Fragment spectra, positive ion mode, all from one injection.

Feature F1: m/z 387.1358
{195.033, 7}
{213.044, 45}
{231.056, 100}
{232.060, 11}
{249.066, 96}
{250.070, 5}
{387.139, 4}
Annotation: Likely metal adduct ion. Observed at 3.0 min.

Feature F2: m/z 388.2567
{87.044, 4} <C4H7O2+>
{89.060, 81} <C4H9O2+ (piece *CCOCCO)>
{105.032, 4} <C7H5O+>
{107.070, 5} <C4H11O3+ (piece *OCCOCCO)>
{133.087, 100} <C6H13O3+ (piece *CCOCCOCCO)>
{177.114, 34} <C8H17O4+ (piece *CCOCCOCCOCCO)>
{197.017, 5}
{221.145, 4}
{371.229, 12} <C16H35O9+ loss of NH3>
Annotation: [M+NH4]+ of C16H34O9, probably Octaethylene glycol, OCCOCCOCCOCCOCCOCCOCCOCCO. Class: Organooxygen compounds. Observed at 2.8 min.
Structure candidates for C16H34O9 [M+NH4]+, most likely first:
Octaethylene glycol, OCCOCCOCCOCCOCCOCCOCCOCCO (89%)
none of these (11%)

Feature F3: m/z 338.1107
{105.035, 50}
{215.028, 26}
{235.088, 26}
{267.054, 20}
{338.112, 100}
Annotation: Best ion formula, uncertain: C18H18NaO5+. What was isolated is the M+1 isotope of that ion. Observed at 3.1 min.

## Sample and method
Species: Homo sapiens
Acquired on: maXis
Preparation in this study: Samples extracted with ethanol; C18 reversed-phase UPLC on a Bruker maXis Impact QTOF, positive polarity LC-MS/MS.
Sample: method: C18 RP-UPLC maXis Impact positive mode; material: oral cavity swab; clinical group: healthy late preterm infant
